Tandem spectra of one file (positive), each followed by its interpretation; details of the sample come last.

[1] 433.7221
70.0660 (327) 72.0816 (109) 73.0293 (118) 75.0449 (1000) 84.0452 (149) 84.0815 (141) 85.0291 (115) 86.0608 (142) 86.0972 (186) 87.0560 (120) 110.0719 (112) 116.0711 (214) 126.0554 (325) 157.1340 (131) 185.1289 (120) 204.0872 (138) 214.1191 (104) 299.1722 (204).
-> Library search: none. No formula scored well. Small ions: 116.0711 C5H10NO2+, 87.0560 C3H7N2O+, 86.0972 C5H12N+, 86.0608 C4H8NO+, 85.0291 C4H5O2+, 84.0815 C5H10N+, 84.0452 C4H6NO+, 75.0449 C3H7O2+, 73.0293 C3H5O2+, 72.0816 C4H10N+, 70.0660 C4H8N+. Often a marker: 86.0972 (leucine or isoleucine immonium), 70.0660 (proline immonium); isomers are possible. Observed at 494 s.

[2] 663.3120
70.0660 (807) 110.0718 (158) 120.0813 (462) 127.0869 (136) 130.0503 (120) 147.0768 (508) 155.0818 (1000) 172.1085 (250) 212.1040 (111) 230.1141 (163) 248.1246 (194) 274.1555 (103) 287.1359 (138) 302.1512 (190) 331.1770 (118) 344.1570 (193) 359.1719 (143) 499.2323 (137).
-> C29H43N8O10+; most likely C29H42N8O10 as [M+H]+. No structure assigned. Class: Polypeptides. Observed at 498 s.
Peaks: 302.1512 = C16H20N3O3+ | 274.1555 = C15H20N3O2+ | 248.1246 = C9H18N3O5+ | 230.1141 = C9H16N3O4+ | 212.1040 = C9H14N3O3+ | 172.1085 = C7H14N3O2+ | 155.0818 = C7H11N2O2+ | 147.0768 = C5H11N2O3+ | 130.0503 = C5H8NO3+ | 127.0869 = C6H11N2O+ | 120.0813 = C8H10N+ | 110.0718 = C5H8N3+ | 70.0660 = C4H8N+

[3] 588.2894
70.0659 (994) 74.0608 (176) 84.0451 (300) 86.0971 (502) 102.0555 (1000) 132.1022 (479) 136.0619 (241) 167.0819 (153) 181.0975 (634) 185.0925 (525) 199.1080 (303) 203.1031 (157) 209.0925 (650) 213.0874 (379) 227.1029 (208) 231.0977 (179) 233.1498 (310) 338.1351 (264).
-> Ion formula probably C25H42N5O11+. Observed at 510 s.
Chance of each structure for C25H41N5O11 [M+H]+: CC(C)CC(N)C(=O)N1CCCC1C(=O)NC(CCC(=O)O)C(=O)NC(C(=O)NC(CCC(=O)O)C(=O)O)C(C)O (0.06) | CC(C)CC(NC(=O)C(CCC(=O)O)NC(=O)C(NC(=O)C1CCCN1C(=O)C(N)CCC(=O)O)C(C)O)C(=O)O (0.04) | not listed (0.90)
Peaks: 338.1351 = C15H20N3O6+ | 233.1498 = C10H21N2O4+ | 231.0977 = C9H15N2O5+ | 227.1029 = C10H15N2O4+ | 213.0874 = C9H13N2O4+ | 209.0925 = C10H13N2O3+ | 203.1031 = C8H15N2O4+ | 199.1080 = C9H15N2O3+ | 185.0925 = C8H13N2O3+ | 181.0975 = C9H13N2O2+ | 167.0819 = C8H11N2O2+ | 132.1022 = C6H14NO2+ | 102.0555 = C4H8NO2+ | 86.0971 = C5H12N+ | 84.0451 = C4H6NO+ | 74.0608 = C3H8NO+ | 70.0659 = C4H8N+

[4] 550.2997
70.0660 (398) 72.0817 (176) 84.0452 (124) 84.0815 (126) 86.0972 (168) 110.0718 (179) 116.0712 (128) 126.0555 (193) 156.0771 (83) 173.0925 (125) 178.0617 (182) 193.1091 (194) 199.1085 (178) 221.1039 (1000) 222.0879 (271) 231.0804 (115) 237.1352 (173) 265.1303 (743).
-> C25H40N7O7+; most likely C25H39N7O7 as [M+H]+. No structure assigned. Observed at 505 s.
Peaks: 231.0804 = C17H11O+ | 222.0879 = C10H12N3O3+ | 199.1085 = C9H15N2O3+ | 193.1091 = C9H13N4O+ | 178.0617 = C8H8N3O2+ | 173.0925 = C7H13N2O3+ | 156.0771 = C6H10N3O2+ | 126.0555 = C6H8NO2+ | 116.0712 = C5H10NO2+ | 110.0718 = C5H8N3+ | 86.0972 = C5H12N+ | 84.0815 = C5H10N+ | 84.0452 = C4H6NO+ | 72.0817 = C4H10N+ | 70.0660 = C4H8N+

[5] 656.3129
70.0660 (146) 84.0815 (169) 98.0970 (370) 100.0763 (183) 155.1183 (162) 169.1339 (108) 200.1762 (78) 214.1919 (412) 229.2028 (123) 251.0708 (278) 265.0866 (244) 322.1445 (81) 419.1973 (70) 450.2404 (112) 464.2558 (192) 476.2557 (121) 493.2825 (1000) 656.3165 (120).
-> C33H46N5O7S+; most likely C33H45N5O7S as [M+H]+. No structure assigned. Observed at 498 s.
Peaks: 656.3165 = C33H46N5O7S+ precursor | 493.2825 = C28H37N4O4+ (C5H9NO3S lost) | 229.2028 = C11H25N4O+ | 214.1919 = C11H24N3O+ | 200.1762 = C10H22N3O+ | 169.1339 = C9H17N2O+ | 155.1183 = C8H15N2O+ | 100.0763 = C5H10NO+ | 98.0970 = C6H12N+ | 84.0815 = C5H10N+ | 70.0660 = C4H8N+

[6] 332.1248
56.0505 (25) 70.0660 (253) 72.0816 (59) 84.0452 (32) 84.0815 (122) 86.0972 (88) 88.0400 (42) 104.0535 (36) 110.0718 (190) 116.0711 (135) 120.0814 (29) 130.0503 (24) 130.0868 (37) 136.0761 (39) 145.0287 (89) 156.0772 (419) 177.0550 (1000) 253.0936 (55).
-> C16H18N3O5+; most likely C16H17N3O5 as [M+H]+. No structure assigned. Observed at 495 s.
Chance of each structure for C16H17N3O5 [M+H]+: COc1cc(C=CC(=O)NC(Cc2cnc[nH]2)C(=O)O)ccc1O (in silico) (0.18) | not listed (0.82)
Peaks: 177.0550 = C10H9O3+ (C6H9N3O2 lost) | 156.0772 = C6H10N3O2+ (C10H8O3 lost) | 145.0287 = C9H5O2+ (C7H13N3O3 lost) | 116.0711 = C5H10NO2+ | 110.0718 = C5H8N3+ | 88.0400 = C3H6NO2+ | 86.0972 = C5H12N+ | 84.0815 = C5H10N+ | 72.0816 = C4H10N+ | 70.0660 = C4H8N+

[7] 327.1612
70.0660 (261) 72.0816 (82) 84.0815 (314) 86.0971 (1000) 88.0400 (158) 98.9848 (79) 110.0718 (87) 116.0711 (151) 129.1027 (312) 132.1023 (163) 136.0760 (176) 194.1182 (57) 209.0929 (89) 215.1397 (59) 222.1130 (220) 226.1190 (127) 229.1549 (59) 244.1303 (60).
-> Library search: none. No formula scored well. Small ions: 116.0711 C5H10NO2+, 88.0400 C3H6NO2+, 86.0971 C5H12N+, 84.0815 C5H10N+, 72.0816 C4H10N+, 70.0660 C4H8N+. Often a marker: 86.0971 (leucine or isoleucine immonium), 84.0815 (lysine or pipecolate immonium), 70.0660 (proline immonium); isomers are possible. Observed at 511 s.

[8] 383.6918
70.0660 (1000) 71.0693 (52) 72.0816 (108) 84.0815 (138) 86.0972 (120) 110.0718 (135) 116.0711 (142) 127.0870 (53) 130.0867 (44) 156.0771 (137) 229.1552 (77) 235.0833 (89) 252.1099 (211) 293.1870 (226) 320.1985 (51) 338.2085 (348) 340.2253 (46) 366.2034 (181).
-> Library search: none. No formula scored well. Small ions: 156.0771 C6H10N3O2+, 116.0711 C5H10NO2+, 86.0972 C5H12N+, 84.0815 C5H10N+, 72.0816 C4H10N+, 70.0660 C4H8N+. Often a marker: 70.0660 (proline immonium); isomers are possible. Observed at 508 s.

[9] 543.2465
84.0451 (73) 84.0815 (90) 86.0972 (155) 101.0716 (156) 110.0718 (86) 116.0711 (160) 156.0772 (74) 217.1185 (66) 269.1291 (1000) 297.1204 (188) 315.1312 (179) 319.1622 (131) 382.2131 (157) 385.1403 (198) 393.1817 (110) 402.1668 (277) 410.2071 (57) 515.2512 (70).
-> Ion formula probably C27H35N4O8+. Observed at 506 s.
Chance of each structure for C27H34N4O8 [M+H]+: CC(C)CC1NC(=O)C(N)Cc2ccc(O)c(c2)Oc2ccc(cc2)CC(C(=O)NC(CO)C(=O)O)NC1=O (in silico) (0.11) | COc1cc(CC(=O)N(C)CC(=O)N(CCCC(=O)O)CCC(=O)O)ccc1NC(=O)Nc1ccccc1C (0.05) | not listed (0.84)
Peaks: 515.2512 = C26H35N4O7+ (CO lost) | 402.1668 = C20H24N3O6+ (C7H11NO2 lost) | 393.1817 = C23H25N2O4+ (C4H10N2O4 lost) | 385.1403 = C20H21N2O6+ (C7H14N2O2 lost) | 382.2131 = C22H28N3O3+ (C5H7NO5 lost) | 319.1622 = C12H23N4O6+ | 315.1312 = C12H19N4O6+ | 297.1204 = C12H17N4O5+ | 269.1291 = C16H17N2O2+ | 217.1185 = C9H17N2O4+ | 156.0772 = C6H10N3O2+ | 116.0711 = C5H10NO2+ | 110.0718 = C5H8N3+ | 101.0716 = C4H9N2O+ | 86.0972 = C5H12N+ | 84.0815 = C5H10N+ | 84.0451 = C4H6NO+

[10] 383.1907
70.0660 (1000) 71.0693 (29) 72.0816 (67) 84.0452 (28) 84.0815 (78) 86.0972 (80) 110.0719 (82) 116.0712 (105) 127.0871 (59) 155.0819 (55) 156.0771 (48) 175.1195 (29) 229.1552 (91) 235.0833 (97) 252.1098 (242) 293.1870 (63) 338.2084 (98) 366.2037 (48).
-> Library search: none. No formula scored well. Small ions: 116.0712 C5H10NO2+, 86.0972 C5H12N+, 84.0815 C5H10N+, 72.0816 C4H10N+, 70.0660 C4H8N+. Often a marker: 70.0660 (proline immonium); isomers are possible. Observed at 506 s.

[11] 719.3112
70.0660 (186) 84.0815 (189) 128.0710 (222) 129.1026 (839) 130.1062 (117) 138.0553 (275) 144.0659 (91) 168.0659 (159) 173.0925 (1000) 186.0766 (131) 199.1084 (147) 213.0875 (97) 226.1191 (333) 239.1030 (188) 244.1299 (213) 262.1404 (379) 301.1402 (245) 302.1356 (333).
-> C29H47N6O15+; most likely C29H46N6O15 as [M+H]+. No structure assigned. Class: Carboxylic acids and derivatives. Observed at 494 s.
Chance of each structure: CC(=O)NC1C(O)OC(CO)C(O)C1OC(C)C(=O)NC(C)C(=O)NC(CCC(=O)NC(CCCC(N)C(=O)O)C(=O)NC(C)C(=O)O)C(=O)O as [M+H-H2O]+ (0.06) | CC(=O)NC1C2OCC(O2)C(O)C1OC(C)C(=O)NC(C)C(=O)NC(CCC(=O)NC(CCCC(N)C(=O)O)C(=O)NC(C)C(=O)O)C(=O)O as [M+H]+ (in silico) (0.06) | CC(=O)NC1C2OCC(O2)C(O)C1OC(C)C(=O)NC(C)C(=O)NC(CCC(=O)O)C(=O)NC(CCCC(N)C(=O)O)C(=O)NC(C)C(=O)O as [M+H]+ (0.03) | not listed (0.85)
Peaks: 302.1356 = C12H20N3O6+ | 262.1404 = C10H20N3O5+ | 244.1299 = C10H18N3O4+ | 239.1030 = C11H15N2O4+ | 226.1191 = C10H16N3O3+ | 213.0875 = C9H13N2O4+ | 199.1084 = C9H15N2O3+ | 186.0766 = C8H12NO4+ | 173.0925 = C7H13N2O3+ | 168.0659 = C8H10NO3+ | 144.0659 = C6H10NO3+ | 138.0553 = C7H8NO2+ | 129.1026 = C6H13N2O+ | 128.0710 = C6H10NO2+ | 84.0815 = C5H10N+ | 70.0660 = C4H8N+

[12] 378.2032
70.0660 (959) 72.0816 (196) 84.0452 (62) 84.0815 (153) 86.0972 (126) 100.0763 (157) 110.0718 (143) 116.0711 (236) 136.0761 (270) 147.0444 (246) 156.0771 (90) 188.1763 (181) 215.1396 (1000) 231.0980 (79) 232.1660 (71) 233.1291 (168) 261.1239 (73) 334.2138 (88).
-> C19H28N3O5+; most likely C19H27N3O5 as [M+H]+. No structure assigned. Observed at 505 s.
Peaks: 334.2138 = C18H28N3O3+ (CO2 lost) | 261.1239 = C14H17N2O3+ (C5H11NO2 lost) | 233.1291 = C13H17N2O2+ (C6H11NO3 lost) | 232.1660 = C10H22N3O3+ (C9H6O2 lost) | 231.0980 = C9H15N2O5+ (C10H13N lost) | 215.1396 = C10H19N2O3+ (C9H9NO2 lost) | 188.1763 = C9H22N3O+ (C10H6O4 lost) | 156.0771 = C6H10N3O2+ | 147.0444 = C9H7O2+ | 136.0761 = C8H10NO+ | 116.0711 = C5H10NO2+ | 110.0718 = C5H8N3+ | 100.0763 = C5H10NO+ | 86.0972 = C5H12N+ | 84.0815 = C5H10N+ | 84.0452 = C4H6NO+ | 72.0816 = C4H10N+ | 70.0660 = C4H8N+

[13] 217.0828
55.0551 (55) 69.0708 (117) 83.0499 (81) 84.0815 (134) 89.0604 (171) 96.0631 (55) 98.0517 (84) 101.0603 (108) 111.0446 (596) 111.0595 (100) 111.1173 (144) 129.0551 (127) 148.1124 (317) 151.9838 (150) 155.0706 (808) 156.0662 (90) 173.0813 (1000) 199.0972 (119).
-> Ion formula probably C8H13N2O5+. This spectrum alone may not be enough to confirm it. Observed at 499 s.

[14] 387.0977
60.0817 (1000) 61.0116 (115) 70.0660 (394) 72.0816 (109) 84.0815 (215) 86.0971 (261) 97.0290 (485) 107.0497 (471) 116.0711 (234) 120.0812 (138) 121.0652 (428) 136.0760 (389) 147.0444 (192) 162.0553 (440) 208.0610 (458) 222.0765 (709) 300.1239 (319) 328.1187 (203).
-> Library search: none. Candidate ion formulas, none certain: C14H19N4O7S+ (91% of fragment height). Small ions: 120.0812 C8H10N+, 116.0711 C5H10NO2+, 97.0290 C5H5O2+, 86.0971 C5H12N+, 84.0815 C5H10N+, 72.0816 C4H10N+, 70.0660 C4H8N+, 60.0817 C3H10N+. Often a marker: 86.0971 (leucine or isoleucine immonium), 84.0815 (lysine or pipecolate immonium), 70.0660 (proline immonium); isomers are possible. Observed at 508 s.

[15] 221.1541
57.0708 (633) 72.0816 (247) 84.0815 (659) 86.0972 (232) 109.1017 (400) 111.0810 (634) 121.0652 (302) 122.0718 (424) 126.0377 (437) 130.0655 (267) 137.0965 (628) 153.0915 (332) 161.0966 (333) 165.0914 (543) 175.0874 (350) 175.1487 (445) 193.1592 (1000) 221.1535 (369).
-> The ion at 111.0810 would be the monomer if this is a proton-bound dimer. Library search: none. No formula scored well. Precursor loses CO to 193.1592, CH2O2 to 175.1487, C4H8 to 165.0914, C5H8 to 153.0915. Small ions: 109.1017 C8H13+, 86.0972 C5H12N+, 84.0815 C5H10N+, 72.0816 C4H10N+, 57.0708 C4H9+. Often a marker: 86.0972 (leucine or isoleucine immonium), 84.0815 (lysine or pipecolate immonium); isomers are possible. Observed at 505 s.

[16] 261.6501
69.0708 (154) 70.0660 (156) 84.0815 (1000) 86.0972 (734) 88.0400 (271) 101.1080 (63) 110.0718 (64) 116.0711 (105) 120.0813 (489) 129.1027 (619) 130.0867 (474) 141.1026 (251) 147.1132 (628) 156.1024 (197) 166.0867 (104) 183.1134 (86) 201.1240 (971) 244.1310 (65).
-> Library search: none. No formula scored well. Observed at 511 s.

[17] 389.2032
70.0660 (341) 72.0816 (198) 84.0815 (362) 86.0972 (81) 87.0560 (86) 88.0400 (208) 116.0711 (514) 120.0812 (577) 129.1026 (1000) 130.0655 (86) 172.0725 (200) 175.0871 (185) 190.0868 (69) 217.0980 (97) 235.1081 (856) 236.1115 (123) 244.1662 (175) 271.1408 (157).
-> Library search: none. Candidate ion formulas, none certain: C16H29N4O7+ (84% of fragment height). Small ions: 130.0655 C9H8N+, 120.0812 C8H10N+, 116.0711 C5H10NO2+, 88.0400 C3H6NO2+, 87.0560 C3H7N2O+, 86.0972 C5H12N+, 84.0815 C5H10N+, 72.0816 C4H10N+, 70.0660 C4H8N+. Often a marker: 120.0812 (phenylalanine immonium), 84.0815 (lysine or pipecolate immonium), 70.0660 (proline immonium); isomers are possible. Observed at 510 s.

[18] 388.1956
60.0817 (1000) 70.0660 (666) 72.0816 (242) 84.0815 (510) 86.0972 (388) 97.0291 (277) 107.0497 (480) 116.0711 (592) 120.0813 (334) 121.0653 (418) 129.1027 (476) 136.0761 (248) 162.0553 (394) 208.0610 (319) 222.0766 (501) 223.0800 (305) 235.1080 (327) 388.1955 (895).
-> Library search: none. No formula scored well. Small ions: 120.0813 C8H10N+, 116.0711 C5H10NO2+, 107.0497 C7H7O+, 97.0291 C5H5O2+, 86.0972 C5H12N+, 84.0815 C5H10N+, 72.0816 C4H10N+, 70.0660 C4H8N+, 60.0817 C3H10N+. Often a marker: 120.0813 (phenylalanine immonium), 86.0972 (leucine or isoleucine immonium), 84.0815 (lysine or pipecolate immonium); isomers are possible. Observed at 507 s.

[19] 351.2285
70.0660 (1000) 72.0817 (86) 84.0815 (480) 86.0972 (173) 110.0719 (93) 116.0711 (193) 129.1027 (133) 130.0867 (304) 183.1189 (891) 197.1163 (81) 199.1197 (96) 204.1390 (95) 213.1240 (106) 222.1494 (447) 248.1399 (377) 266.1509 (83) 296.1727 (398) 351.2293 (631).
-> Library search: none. No formula scored well. Small ions: 116.0711 C5H10NO2+, 86.0972 C5H12N+, 84.0815 C5H10N+, 72.0817 C4H10N+, 70.0660 C4H8N+. Often a marker: 86.0972 (leucine or isoleucine immonium), 84.0815 (lysine or pipecolate immonium), 70.0660 (proline immonium); isomers are possible. Observed at 506 s.

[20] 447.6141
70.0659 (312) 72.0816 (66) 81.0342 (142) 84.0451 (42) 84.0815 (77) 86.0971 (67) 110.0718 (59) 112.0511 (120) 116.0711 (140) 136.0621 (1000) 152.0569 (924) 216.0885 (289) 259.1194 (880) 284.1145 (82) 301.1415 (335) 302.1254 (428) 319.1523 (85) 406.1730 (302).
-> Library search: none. No formula scored well. Small ions: 116.0711 C5H10NO2+, 86.0971 C5H12N+, 84.0815 C5H10N+, 81.0342 C5H5O+, 72.0816 C4H10N+, 70.0659 C4H8N+. Often a marker: 70.0659 (proline immonium); isomers are possible. Observed at 494 s.

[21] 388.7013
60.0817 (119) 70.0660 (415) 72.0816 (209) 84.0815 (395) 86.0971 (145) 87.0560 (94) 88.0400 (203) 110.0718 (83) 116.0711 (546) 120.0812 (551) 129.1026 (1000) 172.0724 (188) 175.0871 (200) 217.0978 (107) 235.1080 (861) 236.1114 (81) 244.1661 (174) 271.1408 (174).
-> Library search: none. No formula scored well. Small ions: 120.0812 C8H10N+, 116.0711 C5H10NO2+, 88.0400 C3H6NO2+, 87.0560 C3H7N2O+, 86.0971 C5H12N+, 84.0815 C5H10N+, 72.0816 C4H10N+, 70.0660 C4H8N+, 60.0817 C3H10N+. Often a marker: 120.0812 (phenylalanine immonium), 84.0815 (lysine or pipecolate immonium), 70.0660 (proline immonium); isomers are possible. Observed at 509 s.

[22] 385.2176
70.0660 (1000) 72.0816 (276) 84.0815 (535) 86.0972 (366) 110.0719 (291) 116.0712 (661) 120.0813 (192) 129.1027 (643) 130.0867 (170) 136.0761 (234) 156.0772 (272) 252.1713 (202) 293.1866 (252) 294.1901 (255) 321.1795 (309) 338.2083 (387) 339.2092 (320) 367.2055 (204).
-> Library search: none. No formula scored well. Small ions: 156.0772 C6H10N3O2+, 120.0813 C8H10N+, 116.0712 C5H10NO2+, 86.0972 C5H12N+, 84.0815 C5H10N+, 72.0816 C4H10N+, 70.0660 C4H8N+. Often a marker: 120.0813 (phenylalanine immonium), 86.0972 (leucine or isoleucine immonium), 84.0815 (lysine or pipecolate immonium); isomers are possible. Observed at 508 s.

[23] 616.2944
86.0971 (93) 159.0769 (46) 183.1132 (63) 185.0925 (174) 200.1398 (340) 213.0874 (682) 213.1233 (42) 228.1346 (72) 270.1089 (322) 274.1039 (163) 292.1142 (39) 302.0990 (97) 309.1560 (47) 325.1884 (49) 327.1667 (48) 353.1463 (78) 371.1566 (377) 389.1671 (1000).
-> C25H42N7O11+; most likely C25H41N7O11 as [M+H]+. No structure assigned. This scan alone may not settle the call. Observed at 495 s.
Peaks: 274.1039 = C10H16N3O6+ | 270.1089 = C11H16N3O5+ | 228.1346 = C10H18N3O3+ | 213.1233 = C10H17N2O3+ | 213.0874 = C9H13N2O4+ | 200.1398 = C9H18N3O2+ | 185.0925 = C8H13N2O3+ | 183.1132 = C9H15N2O2+ | 159.0769 = C6H11N2O3+ | 86.0971 = C5H12N+

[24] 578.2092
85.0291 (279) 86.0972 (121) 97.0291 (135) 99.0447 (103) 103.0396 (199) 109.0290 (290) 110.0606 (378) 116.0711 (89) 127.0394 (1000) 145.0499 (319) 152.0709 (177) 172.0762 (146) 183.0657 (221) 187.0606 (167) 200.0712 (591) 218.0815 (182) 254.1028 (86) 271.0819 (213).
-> C24H36NO15+; most likely C24H35NO15 as [M+H]+. No structure assigned. Observed at 498 s.
Peaks: 271.0819 = C12H15O7+ | 254.1028 = C12H16NO5+ | 218.0815 = C12H12NO3+ | 200.0712 = C12H10NO2+ | 187.0606 = C8H11O5+ | 183.0657 = C9H11O4+ | 172.0762 = C11H10NO+ | 152.0709 = C8H10NO2+ | 145.0499 = C6H9O4+ | 127.0394 = C6H7O3+ | 116.0711 = C5H10NO2+ | 110.0606 = C6H8NO+ | 109.0290 = C6H5O2+ | 103.0396 = C4H7O3+ | 99.0447 = C5H7O2+ | 97.0291 = C5H5O2+ | 86.0972 = C5H12N+ | 85.0291 = C4H5O2+

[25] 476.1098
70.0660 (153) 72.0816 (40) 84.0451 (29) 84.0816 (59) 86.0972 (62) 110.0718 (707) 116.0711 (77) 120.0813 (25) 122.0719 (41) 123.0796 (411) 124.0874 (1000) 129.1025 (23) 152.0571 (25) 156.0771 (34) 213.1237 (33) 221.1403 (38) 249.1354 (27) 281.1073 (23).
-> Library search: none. Candidate ion formulas, none certain: C24H18N3O8+ (91% of fragment height). Small ions: 116.0711 C5H10NO2+, 86.0972 C5H12N+, 84.0816 C5H10N+, 70.0660 C4H8N+. Often a marker: 70.0660 (proline immonium); isomers are possible. Observed at 508 s.

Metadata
Source: Mus musculus
Acquired on: Q-Exactive
Preparation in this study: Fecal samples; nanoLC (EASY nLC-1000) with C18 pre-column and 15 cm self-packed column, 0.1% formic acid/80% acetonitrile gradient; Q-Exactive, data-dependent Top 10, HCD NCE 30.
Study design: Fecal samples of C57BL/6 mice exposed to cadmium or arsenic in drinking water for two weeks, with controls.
Medium: drinking water
Time: 2 weeks exposure
Method: nanoLC Q-Exactive positive DDA
Material: feces
Strain: C57BL/6
Project: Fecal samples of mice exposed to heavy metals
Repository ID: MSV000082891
